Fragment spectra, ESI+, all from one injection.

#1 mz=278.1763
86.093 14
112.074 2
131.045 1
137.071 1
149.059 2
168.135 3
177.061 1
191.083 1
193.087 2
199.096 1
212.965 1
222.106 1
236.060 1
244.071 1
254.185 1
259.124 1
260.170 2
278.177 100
Best ion formula, uncertain: C16H24NO3+. A better scan would help confirm this. RT 3.2 min.

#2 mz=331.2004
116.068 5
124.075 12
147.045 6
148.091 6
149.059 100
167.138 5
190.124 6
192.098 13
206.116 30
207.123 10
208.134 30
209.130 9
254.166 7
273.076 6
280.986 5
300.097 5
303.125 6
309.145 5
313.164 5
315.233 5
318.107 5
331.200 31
Candidate ion formulas, none certain: C19H27N2O3+ 0.24. RT 3.1 min.

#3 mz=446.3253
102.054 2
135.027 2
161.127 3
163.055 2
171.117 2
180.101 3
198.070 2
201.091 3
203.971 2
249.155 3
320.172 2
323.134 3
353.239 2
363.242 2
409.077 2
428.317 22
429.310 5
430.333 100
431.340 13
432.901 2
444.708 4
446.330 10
Composition C27H44NO4+; not identified further. RT 3.2 min.

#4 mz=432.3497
135.083 2
167.077 2
202.113 2
228.107 2
251.157 3
255.209 3
273.220 4
309.136 2
310.136 2
313.143 2
380.695 2
385.196 2
394.837 2
399.291 5
414.231 7
414.338 100 C27H44NO2+ (loss of H2O)
415.343 21
416.254 2
416.290 2
416.342 5
422.112 2
432.345 13 C27H46NO3+ (precursor)
Composition C27H46NO3+; not identified further. A better scan would help confirm this. RT 3.3 min.

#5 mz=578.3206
87.041 16
89.057 100
133.084 89
155.072 17
177.115 33
199.098 18 C11H11N4+
217.104 32
243.121 19
261.130 41 C12H21O6+
265.138 25 C10H21N2O6+
287.154 15
305.157 30
331.172 21
337.104 28 C15H17N2O7+
349.187 41
371.195 17
393.208 25
437.235 46 C21H33N4O6+
481.262 19 C23H37N4O7+ (loss of C5H7NO)
567.838 22
575.298 15
578.319 89 C28H44N5O8+ (precursor)
Best ion formula, uncertain: C28H44N5O8+. This ion alone may not settle the call. RT 2.8 min.

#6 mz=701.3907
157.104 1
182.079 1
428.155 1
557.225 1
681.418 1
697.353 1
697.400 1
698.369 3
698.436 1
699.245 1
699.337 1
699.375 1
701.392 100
Composition C30H62NaO16+; not identified further. This ion alone may not settle the call. RT 2.7 min.

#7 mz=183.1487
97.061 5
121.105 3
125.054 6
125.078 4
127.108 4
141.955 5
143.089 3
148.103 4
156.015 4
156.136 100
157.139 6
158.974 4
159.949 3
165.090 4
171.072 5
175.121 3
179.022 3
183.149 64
Composition C10H19N2O+; not identified further. A better scan would help confirm this. Some main peaks are unassigned, so the spectrum may be mixed. RT 3.0 min.

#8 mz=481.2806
137.061 7 C8H9O2+
181.060 5
285.151 8 C11H25O8+
300.042 5
301.150 5
307.168 6
321.185 5
349.182 6 C16H29O8+
353.161 5 C18H25O7+
367.191 6 C23H27O4+
409.244 14
410.241 5
421.265 10
427.247 23 C26H35O5+ (loss of 3 H2O)
445.256 15 C26H37O6+ (loss of 2 H2O)
463.269 100 C26H39O7+ (loss of H2O)
464.271 19
465.273 12
478.239 5
478.333 8
479.273 7
481.279 85 C26H41O8+ (precursor)
C26H41O8+; most likely C26H40O8 as [M+H]+. No structure assigned. A better scan would help confirm this. RT 3.2 min.

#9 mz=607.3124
121.087 4 C5H13O3+
166.090 6
180.101 50 C10H14NO2+
181.103 4
263.176 4
301.161 9 C15H25O6+
302.158 6 C14H24NO6+
303.172 100
304.170 19 C21H22NO+
305.169 4 C13H25N2O6+
317.060 4
317.151 10
347.154 4 C13H23N4O7+
348.147 4
482.229 15
483.225 6
484.273 5
591.319 5
605.239 4
605.309 6
605.380 4
607.308 31 C33H43N4O7+ (precursor)
C33H43N4O7+; most likely C33H42N4O7 as [M+H]+. No structure assigned. Class: Tetrapyrroles and derivatives. A better scan would help confirm this. RT 3.2 min.

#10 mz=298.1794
83.084 18 C6H11+
98.091 8
109.061 15
126.090 100 C7H12NO+
127.109 8
147.031 8
150.062 8
153.019 8
166.086 20 C9H12NO2+
183.068 10
197.064 8
226.149 12
227.142 8 C16H19O+ (loss of C3H5NO)
239.175 9
256.132 10 C16H18NO2+ (loss of C3H6)
268.109 8
271.136 9
283.041 11
287.087 8
296.155 11
296.184 10
298.179 44 C19H24NO2+ (precursor)
Best ion formula, uncertain: C19H24NO2+. RT 3.1 min.

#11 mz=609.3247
124.073 5
180.101 61 C10H14NO2+
181.103 4
182.091 6 C8H12N3O2+
270.165 4 C9H24N3O6+
303.171 100
304.175 26
336.160 5 C21H22NO3+
337.103 19
347.160 4
365.140 5
472.246 10
482.219 13
483.228 9 C30H31N2O4+
484.151 5
484.234 10
528.330 4
605.674 4
606.267 6
606.345 5
607.314 22
609.325 19 C33H45N4O7+ (precursor)
C33H45N4O7+; most likely C33H44N4O7 as [M+H]+. No structure assigned. Class: Tetrapyrroles and derivatives. A better scan would help confirm this. RT 3.2 min.
Possible structures for C33H44N4O7 [M+H]+ (probability): CCC1=C(C)C(Cc2[nH]c(Cc3[nH]c(CC4NC(=O)C(C)=C4CCO)c(C)c3CCC(=O)O)c(CCC(=O)O)c2C)NC1=O (0.22); CC=C1C(=O)NC(Cc2[nH]c(Cc3[nH]c(=CC4NC(=O)C(C)C4CC)c(=CO)c3CCC(=O)O)c(CCC(=O)O)c2C)C1C (0.03); CCC1C(=O)NC(Cc2[nH]c(Cc3[nH]c(C=C4NC(=O)C(C)C4CC)c(C)c3CCC(=O)O)c(CCC(=O)O)c2C)C1=CO (0.03); something else (0.72)

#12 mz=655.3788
89.056 70
133.085 100
177.112 39
195.123 18 C8H19O5+
199.096 11 C10H15O4+
221.139 10
239.147 16 C10H23O6+
283.177 17
327.203 15 C20H27N2O2+
331.195 9
337.105 18 C20H17O5+
338.109 22
360.215 8 C21H30NO4+
371.229 11
375.204 9 C24H27N2O2+
415.256 14 C24H35N2O4+
437.237 9 C26H33N2O4+
644.364 24
644.862 20
652.342 51
652.846 41
653.365 23
Best ion formula, uncertain: C40H51N2O6+. This spectrum alone may not be enough to confirm it. RT 2.9 min.
Possible structures for C20H25NO3 [2M+H]+ (probability): Retrofractamide A, CC(C)CNC(=O)C=CC=CCCC=Cc1ccc2c(c1)OCO2 (0.24); 9-(1,3-benzodioxol-5-yl)-N-butylnona-2,4,8-trienamide, CCCCNC(=O)C=CC=CCCC=Cc1ccc2c(c1)OCO2 (0.03); something else (0.73)

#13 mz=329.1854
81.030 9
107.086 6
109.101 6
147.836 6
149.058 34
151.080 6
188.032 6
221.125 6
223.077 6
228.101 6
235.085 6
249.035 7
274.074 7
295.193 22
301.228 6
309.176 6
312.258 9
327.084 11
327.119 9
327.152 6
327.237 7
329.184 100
Best ion formula, uncertain: C17H26N2NaO3+. This ion alone may not settle the call. RT 3.2 min.

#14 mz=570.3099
137.102 6
143.103 6
249.145 5 C15H21O3+
255.207 8 C19H27+
256.215 6
329.183 10
338.101 5
384.294 5 C22H42NO2S+
394.303 6
412.322 11
464.266 8
492.275 8 C27H42NO5S+ (loss of C2H6O3)
510.289 35 C27H44NO6S+ (loss of C2H4O2)
511.247 9
511.287 8
534.289 6 C29H44NO6S+ (loss of 2 H2O)
552.305 6
567.321 6
567.381 13
568.291 6
568.338 7
570.308 100 C29H48NO8S+ (precursor)
Best ion formula, uncertain: C29H48NO8S+. A better scan would help confirm this. RT 3.2 min.

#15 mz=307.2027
81.067 3
119.056 3
122.069 4
122.092 16
123.097 4
164.070 4 C9H10NO2+
164.105 8 C10H14NO+
175.060 3
180.096 3
182.118 100 C10H16NO2+
183.119 10
216.105 2
220.132 4
243.137 3
247.182 27
248.187 5
277.192 3
289.192 4
290.201 3
305.130 3
305.159 2
307.201 66 C17H27N2O3+ (precursor)
C17H27N2O3+; most likely C17H26N2O3 as [M+H]+. No structure assigned. RT 3.2 min.

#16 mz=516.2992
83.085 5 C6H11+
126.022 13 C2H8NO3S+
180.106 6 C7H18NO2S+
209.118 6
271.103 9
319.242 6
337.259 20 C17H37O6+
338.261 12
354.185 7
386.149 8
444.248 7
455.758 6
462.267 100 C26H40NO4S+ (loss of 3 H2O)
463.272 24
464.268 15 C22H42NO7S+ (loss of C4H4)
480.285 17
498.301 6
499.300 8
513.187 7
513.244 7
514.222 7
516.292 7 C26H46NO7S+ (precursor)
Tentatively Taurocholic acid, CC(CCC(=O)NCCS(=O)(=O)O)C1CCC2C3C(O)CC4CC(O)CCC4(C)C3CC(O)C12C or a related isomer (C26H45NO7S, [M+H]+). Class: Steroids and steroid derivatives. RT 3.2 min.

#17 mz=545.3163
87.040 16
89.057 68
133.084 100 C6H13O3+
137.060 10 C8H9O2+
151.096 17 C6H15O4+
155.068 10 C8H11O3+
175.096 12 C8H15O4+
177.111 41 C8H17O4+
195.123 21 C8H19O5+
199.099 11
239.150 19 C10H23O6+
243.125 20
287.154 11
327.205 13
331.183 8
337.104 9
371.226 9 C16H35O9+
534.294 8
534.792 9
542.279 42
542.778 29
543.275 10
Best ion formula, uncertain: C24H49O13+. This spectrum alone may not be enough to confirm it. RT 2.8 min.

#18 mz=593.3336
87.043 1
89.058 1
133.084 1
177.110 1
180.101 1
225.130 1
285.160 2
337.102 1
343.166 31
344.175 32 C22H22N3O+
345.177 8
346.179 1
365.139 1
451.244 1
466.243 1
467.242 2 C28H35O6+
468.250 13
469.255 12 C28H37O6+
470.264 4
591.319 21
591.642 1
593.334 100 C33H45N4O6+ (precursor)
C33H45N4O6+; most likely C33H44N4O6 as [M+H]+. No structure assigned. Class: Tetrapyrroles and derivatives. RT 3.1 min.
Possible structures for C33H44N4O6 [M+H]+ (probability): CCC1=C(C)C(=O)NC1CC1=NC(=Cc2[nH]c(CC3NC(=O)C(CC)C3C)c(C)c2CCC(=O)O)C(CCC(=O)O)=C1C (in silico) (0.12); CCC=C(C)C(Cc1[nH]c(C=C2N=C(CC3NC(=O)C(C)=C3CC)C(C)=C2CCC(=O)O)c(CCC(=O)O)c1C)NC=O (0.04); something else (0.84)

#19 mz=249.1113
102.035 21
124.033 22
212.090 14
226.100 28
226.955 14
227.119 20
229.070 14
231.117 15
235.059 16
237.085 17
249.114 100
Composition C12H18NaO4+; not identified further. This ion alone may not settle the call. RT 3.2 min.

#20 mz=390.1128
94.069 4
113.032 42
122.058 6
133.084 4
140.071 26 C7H10NO2+
157.031 7 C7H9O2S+
166.028 16
184.042 100 C8H10NO2S+
185.048 10
186.054 9
207.077 69 C10H11N2O3+
208.076 5
251.050 4
262.078 4
282.114 4
296.065 4
325.125 4
338.158 4
356.128 13
357.129 9
368.164 5
390.108 12 C18H20N3O5S+ (precursor)
Likely cefprozil, CC=CC1=C(C(=O)O)N2C(=O)C(NC(=O)C(N)c3ccc(O)cc3)C2SC1 or a close isomer (C18H19N3O5S, [M+H]+). Class: Lactams. RT 2.7 min.
Possible structures for C18H19N3O5S [M+H]+ (probability): cefprozil, CC=CC1=C(C(=O)O)N2C(=O)C(NC(=O)C(N)c3ccc(O)cc3)C2SC1 (0.76); something else (0.24)

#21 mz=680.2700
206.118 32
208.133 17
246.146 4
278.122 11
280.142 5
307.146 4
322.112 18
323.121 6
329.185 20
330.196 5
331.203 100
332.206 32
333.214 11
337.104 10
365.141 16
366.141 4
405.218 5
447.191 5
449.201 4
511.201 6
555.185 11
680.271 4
Candidate ion formulas, none certain: C36H42NO12+ 0.12. RT 3.1 min.

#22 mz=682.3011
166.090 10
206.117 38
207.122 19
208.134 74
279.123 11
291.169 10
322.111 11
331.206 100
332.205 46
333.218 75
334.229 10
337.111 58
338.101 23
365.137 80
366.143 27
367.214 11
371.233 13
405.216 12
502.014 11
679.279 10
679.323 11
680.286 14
Candidate ion formulas, none certain: C40H44NO9+ 0.09. RT 3.2 min.

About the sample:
Sample origin: Homo sapiens
MS platform: maXis
Sample: clinical group: healthy; material: feces
Title: DrugMetabolism
